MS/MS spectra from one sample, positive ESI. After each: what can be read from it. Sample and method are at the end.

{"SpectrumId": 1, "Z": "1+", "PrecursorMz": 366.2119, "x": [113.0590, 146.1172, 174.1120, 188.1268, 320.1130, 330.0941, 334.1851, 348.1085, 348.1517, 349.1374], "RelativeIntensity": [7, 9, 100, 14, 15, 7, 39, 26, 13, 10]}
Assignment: Ion C16H32NO8+, likely [M+H]+ of C16H31NO8; structure open. Retention time: 2.0 min.
Peak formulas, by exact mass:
  334.1851 C15H28NO7+ (CH4O lost)
  188.1268 C9H18NO3+
  174.1120 C8H16NO3+
  146.1172 C7H16NO2+
  113.0590 C6H9O2+

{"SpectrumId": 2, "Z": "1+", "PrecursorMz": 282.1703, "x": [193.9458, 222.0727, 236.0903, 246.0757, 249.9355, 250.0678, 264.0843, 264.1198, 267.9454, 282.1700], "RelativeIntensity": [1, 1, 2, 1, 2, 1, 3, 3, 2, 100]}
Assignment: Tentative composition C15H24NO4+. Retention time: 2.1 min.

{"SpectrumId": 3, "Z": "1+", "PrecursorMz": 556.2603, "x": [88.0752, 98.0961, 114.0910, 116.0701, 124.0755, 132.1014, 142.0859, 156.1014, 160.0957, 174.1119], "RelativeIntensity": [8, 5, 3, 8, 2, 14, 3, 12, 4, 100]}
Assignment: Formula candidates: C23H42NO14+ (92% of fragment height). If C23H42NO14+: assigned ions: 174.1119 C8H16NO3+, 156.1014 C8H14NO2+. Retention time: 2.4 min.

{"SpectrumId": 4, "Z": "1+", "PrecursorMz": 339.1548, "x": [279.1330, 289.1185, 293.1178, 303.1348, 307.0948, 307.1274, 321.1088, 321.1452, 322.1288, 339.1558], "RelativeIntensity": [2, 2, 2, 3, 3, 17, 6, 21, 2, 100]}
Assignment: Losses from the precursor: CH4O to 307.1274, C2H4O2 to 279.1330. Retention time: 2.7 min.

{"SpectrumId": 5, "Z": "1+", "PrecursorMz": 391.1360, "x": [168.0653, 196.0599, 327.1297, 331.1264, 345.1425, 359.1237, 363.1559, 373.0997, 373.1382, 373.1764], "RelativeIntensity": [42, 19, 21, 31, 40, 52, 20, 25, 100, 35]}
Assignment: Low-mass fragments fit 168.0653 C8H10NO3+. Retention time: 2.8 min.

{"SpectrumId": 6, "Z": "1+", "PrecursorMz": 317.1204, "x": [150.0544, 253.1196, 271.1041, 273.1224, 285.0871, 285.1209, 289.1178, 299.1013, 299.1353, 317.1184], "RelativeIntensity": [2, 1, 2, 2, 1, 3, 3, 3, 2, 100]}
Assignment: No confident match or formula. Retention time: 2.8 min.

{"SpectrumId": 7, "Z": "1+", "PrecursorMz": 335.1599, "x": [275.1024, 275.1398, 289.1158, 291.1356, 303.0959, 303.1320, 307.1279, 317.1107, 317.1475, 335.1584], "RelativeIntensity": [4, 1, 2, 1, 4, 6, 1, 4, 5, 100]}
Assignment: The ion is C17H23N2O5+. Retention time: 3.1 min.

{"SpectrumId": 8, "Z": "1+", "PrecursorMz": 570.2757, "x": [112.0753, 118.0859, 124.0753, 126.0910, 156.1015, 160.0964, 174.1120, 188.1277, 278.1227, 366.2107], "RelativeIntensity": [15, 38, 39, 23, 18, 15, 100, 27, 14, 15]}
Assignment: Tentative composition C24H44NO14+. Retention time: 3.3 min.
Peak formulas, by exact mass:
  366.2107 C16H32NO8+
  278.1227 C11H20NO7+
  188.1277 C9H18NO3+
  174.1120 C8H16NO3+
  160.0964 C7H14NO3+
  156.1015 C8H14NO2+
  126.0910 C7H12NO+
  124.0753 C7H10NO+
  118.0859 C5H12NO2+
  112.0753 C6H10NO+

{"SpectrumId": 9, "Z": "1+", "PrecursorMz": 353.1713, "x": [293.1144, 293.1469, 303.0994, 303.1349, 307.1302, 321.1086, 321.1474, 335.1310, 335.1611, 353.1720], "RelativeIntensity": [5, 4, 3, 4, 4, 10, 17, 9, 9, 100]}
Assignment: Not annotated. Retention time: 3.4 min.

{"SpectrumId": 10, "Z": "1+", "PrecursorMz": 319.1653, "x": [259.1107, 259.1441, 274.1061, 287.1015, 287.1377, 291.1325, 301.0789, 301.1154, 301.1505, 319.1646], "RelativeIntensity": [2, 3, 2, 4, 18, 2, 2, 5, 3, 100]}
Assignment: Formula candidates: C17H23N2O4+ (52% of fragment height). If C17H23N2O4+: main product ions: 291.1325 C15H19N2O4+, 287.1377 C16H19N2O3+, 274.1061 C15H16NO4+, 259.1441 C15H19N2O2+. Losses from the precursor: C2H4 to 291.1325, CH4O to 287.1377, C2H7N to 274.1061, C2H4O2 to 259.1441. Retention time: 3.4 min.

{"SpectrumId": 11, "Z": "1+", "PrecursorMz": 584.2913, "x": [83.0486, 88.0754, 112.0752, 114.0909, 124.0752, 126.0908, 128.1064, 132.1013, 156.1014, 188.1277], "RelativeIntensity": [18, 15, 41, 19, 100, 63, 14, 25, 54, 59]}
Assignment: Formula candidates: C25H46NO14+ (92% of fragment height). If C25H46NO14+: peaks explained: 188.1277 C9H18NO3+, 156.1014 C8H14NO2+, 83.0486 C5H7O+. Retention time: 3.6 min.

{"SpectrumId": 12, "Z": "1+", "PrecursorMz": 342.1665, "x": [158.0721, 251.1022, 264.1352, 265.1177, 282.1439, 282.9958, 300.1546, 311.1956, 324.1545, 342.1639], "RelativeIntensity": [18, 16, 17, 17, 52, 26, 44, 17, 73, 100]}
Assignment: Ion C15H24N3O6+, likely [M+H]+ of C15H23N3O6; structure open. Class: Carboxylic acids and derivatives. Retention time: 3.6 min.
Peak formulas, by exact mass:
  342.1639 C15H24N3O6+ (precursor)
  324.1545 C15H22N3O5+ (H2O lost)
  300.1546 C13H22N3O5+ (C2H2O lost)
  282.1439 C13H20N3O4+ (C2H4O2 lost)
  265.1177 C13H17N2O4+ (C2H7NO2 lost)
  251.1022 C12H15N2O4+ (C3H9NO2 lost)
  158.0721 C11H10O+•

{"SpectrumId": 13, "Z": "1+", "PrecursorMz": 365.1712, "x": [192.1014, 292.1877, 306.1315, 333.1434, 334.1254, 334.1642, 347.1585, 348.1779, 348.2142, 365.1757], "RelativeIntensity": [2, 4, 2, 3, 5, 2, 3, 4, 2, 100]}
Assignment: Losses from the precursor: H2O to 347.1585, CH4O to 333.1434. Retention time: 3.9 min.

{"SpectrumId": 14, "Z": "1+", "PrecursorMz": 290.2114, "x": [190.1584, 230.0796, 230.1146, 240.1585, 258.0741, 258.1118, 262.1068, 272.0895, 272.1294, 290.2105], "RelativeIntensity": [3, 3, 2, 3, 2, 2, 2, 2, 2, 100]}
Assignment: The ion is C18H28NO2+. This scan alone may not settle the call. Retention time: 4.4 min.

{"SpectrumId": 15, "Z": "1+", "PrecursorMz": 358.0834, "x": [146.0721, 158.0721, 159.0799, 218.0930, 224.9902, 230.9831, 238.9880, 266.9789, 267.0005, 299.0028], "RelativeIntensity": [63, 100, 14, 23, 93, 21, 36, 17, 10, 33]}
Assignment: Likely calcium adduct ion: CaC10H24NO8S+. Retention time: 4.5 min.

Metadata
Source given for the study: environmental samples
Mass spectrometer: LTQ Orbitrap Elite
Method: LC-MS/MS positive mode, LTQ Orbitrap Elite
Latitude and longitude as deposited: 32.87 N, 117.26 W
Setting: pier ocean water
Material: seawater or river water
Extract: PPL solid-phase extraction
Project: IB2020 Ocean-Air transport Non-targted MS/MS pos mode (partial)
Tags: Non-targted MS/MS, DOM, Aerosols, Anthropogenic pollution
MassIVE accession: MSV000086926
